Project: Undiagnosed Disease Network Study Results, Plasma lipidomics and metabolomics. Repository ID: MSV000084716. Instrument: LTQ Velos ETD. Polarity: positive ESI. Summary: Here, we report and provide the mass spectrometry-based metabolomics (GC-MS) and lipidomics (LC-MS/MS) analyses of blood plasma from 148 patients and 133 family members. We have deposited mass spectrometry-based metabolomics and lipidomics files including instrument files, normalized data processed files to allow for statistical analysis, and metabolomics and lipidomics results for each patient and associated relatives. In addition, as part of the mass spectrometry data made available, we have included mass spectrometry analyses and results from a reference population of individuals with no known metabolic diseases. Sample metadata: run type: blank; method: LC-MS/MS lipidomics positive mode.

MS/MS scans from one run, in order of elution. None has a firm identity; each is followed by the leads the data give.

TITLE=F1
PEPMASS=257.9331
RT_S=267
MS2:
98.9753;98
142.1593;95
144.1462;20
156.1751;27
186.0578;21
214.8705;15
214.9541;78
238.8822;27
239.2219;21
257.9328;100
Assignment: No formula scored well. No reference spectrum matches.

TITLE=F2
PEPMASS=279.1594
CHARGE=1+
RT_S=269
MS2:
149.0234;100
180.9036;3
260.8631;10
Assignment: Ion C16H23O4+, likely [M+H]+ of C16H22O4; structure open. Class: Benzene and substituted derivatives.
Possible structures for C16H22O4 [M+H]+ (probability): Dibutyl phthalate, CCCCOC(=O)c1ccccc1C(=O)OCCCC (30%) | MEHP, CCCCC(CC)COC(=O)c1ccccc1C(=O)O (11%) | Diisobutyl phthalate, CC(C)COC(=O)c1ccccc1C(=O)OCC(C)C (10%) | Octyl hydrogen phthalate, CCCCCCCCOC(=O)c1ccccc1C(=O)O (6%) | other (43%)
Peak assignments: 149.0234 = C8H5O3+

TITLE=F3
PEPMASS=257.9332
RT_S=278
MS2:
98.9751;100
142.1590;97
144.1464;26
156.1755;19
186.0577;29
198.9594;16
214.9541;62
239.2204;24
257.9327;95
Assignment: No formula scored well. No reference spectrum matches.

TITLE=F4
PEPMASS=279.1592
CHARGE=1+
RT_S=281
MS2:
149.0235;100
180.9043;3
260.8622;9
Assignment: Ion C16H23O4+, likely [M+H]+ of C16H22O4; structure open. Class: Benzene and substituted derivatives.
Possible structures for C16H22O4 [M+H]+ (probability): Dibutyl phthalate, CCCCOC(=O)c1ccccc1C(=O)OCCCC (30%) | MEHP, CCCCC(CC)COC(=O)c1ccccc1C(=O)O (11%) | Diisobutyl phthalate, CC(C)COC(=O)c1ccccc1C(=O)OCC(C)C (10%) | Octyl hydrogen phthalate, CCCCCCCCOC(=O)c1ccccc1C(=O)O (6%) | other (43%)
Peak assignments: 149.0235 = C8H5O3+

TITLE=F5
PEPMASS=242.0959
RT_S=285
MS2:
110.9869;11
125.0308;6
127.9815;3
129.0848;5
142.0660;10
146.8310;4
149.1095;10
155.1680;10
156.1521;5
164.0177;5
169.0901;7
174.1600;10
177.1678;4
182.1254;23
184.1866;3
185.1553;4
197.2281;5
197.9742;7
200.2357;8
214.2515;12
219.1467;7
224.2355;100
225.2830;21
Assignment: Low-mass fragments fit 142.0660 C10H8N+. No formula scored well. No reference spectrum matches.

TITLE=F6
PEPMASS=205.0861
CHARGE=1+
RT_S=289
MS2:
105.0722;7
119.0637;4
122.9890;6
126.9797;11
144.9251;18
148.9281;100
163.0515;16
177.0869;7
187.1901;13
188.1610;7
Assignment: Best ion formula, uncertain: C12H13O3+. This scan alone may not settle the call. Much of the strong signal is not assigned to this ion.

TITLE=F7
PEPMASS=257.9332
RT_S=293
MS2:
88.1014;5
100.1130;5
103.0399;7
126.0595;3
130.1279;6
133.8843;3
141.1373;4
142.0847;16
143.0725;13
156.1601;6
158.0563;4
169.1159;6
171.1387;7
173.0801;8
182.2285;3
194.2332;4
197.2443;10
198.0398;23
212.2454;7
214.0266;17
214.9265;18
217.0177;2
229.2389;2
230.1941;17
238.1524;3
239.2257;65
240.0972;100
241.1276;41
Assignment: Precursor loses HNCO to 214.9265. No formula scored well. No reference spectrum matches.

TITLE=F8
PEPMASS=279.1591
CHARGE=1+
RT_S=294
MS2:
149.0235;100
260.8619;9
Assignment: Ion C16H23O4+, likely [M+H]+ of C16H22O4; structure open. Class: Benzene and substituted derivatives.
Possible structures for C16H22O4 [M+H]+ (probability): Dibutyl phthalate, CCCCOC(=O)c1ccccc1C(=O)OCCCC (30%) | MEHP, CCCCC(CC)COC(=O)c1ccccc1C(=O)O (11%) | Diisobutyl phthalate, CC(C)COC(=O)c1ccccc1C(=O)OCC(C)C (10%) | Octyl hydrogen phthalate, CCCCCCCCOC(=O)c1ccccc1C(=O)O (6%) | other (43%)
Peak assignments: 149.0235 = C8H5O3+

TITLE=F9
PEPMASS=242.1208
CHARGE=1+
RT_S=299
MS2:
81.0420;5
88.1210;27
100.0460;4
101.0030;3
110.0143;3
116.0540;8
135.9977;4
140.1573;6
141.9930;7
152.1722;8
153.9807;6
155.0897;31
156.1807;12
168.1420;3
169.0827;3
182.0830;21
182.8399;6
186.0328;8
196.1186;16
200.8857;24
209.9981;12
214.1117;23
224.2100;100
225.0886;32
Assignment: Best ion formula, uncertain: C12H20NO2S+. This scan alone may not settle the call. Much of the strong signal is not assigned to this ion.

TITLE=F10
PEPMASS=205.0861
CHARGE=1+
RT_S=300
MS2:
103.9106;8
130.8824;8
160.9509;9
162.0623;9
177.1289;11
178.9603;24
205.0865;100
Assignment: Best ion formula, uncertain: C12H13O3+. This scan alone may not settle the call.

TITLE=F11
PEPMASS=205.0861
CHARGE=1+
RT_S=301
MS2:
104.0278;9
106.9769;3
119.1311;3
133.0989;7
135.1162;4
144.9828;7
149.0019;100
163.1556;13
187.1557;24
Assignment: Best ion formula, uncertain: C12H13O3+. This scan alone may not settle the call. Much of the strong signal is not assigned to this ion.

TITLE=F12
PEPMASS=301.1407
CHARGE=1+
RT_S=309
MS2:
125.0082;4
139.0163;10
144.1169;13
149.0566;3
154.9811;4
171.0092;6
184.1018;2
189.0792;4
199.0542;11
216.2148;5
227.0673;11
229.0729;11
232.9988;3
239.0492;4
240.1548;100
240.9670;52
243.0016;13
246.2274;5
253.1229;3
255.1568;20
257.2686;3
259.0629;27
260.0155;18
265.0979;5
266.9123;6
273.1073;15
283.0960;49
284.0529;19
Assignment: Composition C16H22NaO4+; not identified further. Another ion of the same compound would help confirm this. Much of the strong signal is not assigned to this ion.

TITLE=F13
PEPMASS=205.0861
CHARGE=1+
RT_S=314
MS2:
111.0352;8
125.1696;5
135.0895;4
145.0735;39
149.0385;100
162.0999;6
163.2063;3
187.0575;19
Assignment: Best ion formula, uncertain: C12H13O3+. This scan alone may not settle the call.

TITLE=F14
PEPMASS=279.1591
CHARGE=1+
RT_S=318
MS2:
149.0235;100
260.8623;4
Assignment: Ion C16H23O4+, likely [M+H]+ of C16H22O4; structure open. Class: Benzene and substituted derivatives.
Possible structures for C16H22O4 [M+H]+ (probability): Dibutyl phthalate, CCCCOC(=O)c1ccccc1C(=O)OCCCC (26%) | Octyl hydrogen phthalate, CCCCCCCCOC(=O)c1ccccc1C(=O)O (6%) | Diisobutyl phthalate, CC(C)COC(=O)c1ccccc1C(=O)OCC(C)C (6%) | other (62%)
Peak assignments: 149.0235 = C8H5O3+

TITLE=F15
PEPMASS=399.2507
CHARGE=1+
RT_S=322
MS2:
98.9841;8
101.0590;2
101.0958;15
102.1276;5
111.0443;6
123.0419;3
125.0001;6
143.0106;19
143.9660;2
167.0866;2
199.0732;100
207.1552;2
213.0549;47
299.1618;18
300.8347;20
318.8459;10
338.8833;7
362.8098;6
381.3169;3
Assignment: Likely Tri(butoxyethyl)phosphate, CCCCOCCOP(=O)(OCCOCCCC)OCCOCCCC (C18H39O7P, [M+H]+). Class: Organic phosphoric acids and derivatives.
Possible structures for C18H39O7P [M+H]+ (probability): Tri(butoxyethyl)phosphate, CCCCOCCOP(=O)(OCCOCCCC)OCCOCCCC (86%) | other (14%)
Peak assignments: 299.1618 = C12H28O6P+ (*OP(=O)(OCCOCCCC)OCCOCCCC) | 199.0732 = C6H16O5P+ | 143.0106 = C2H8O5P+ | 125.0001 = C2H6O4P+ | 111.0443 = C6H7O2+ | 101.0958 = C6H13O+ (*CCOCCCC) | 98.9841 = H4O4P+
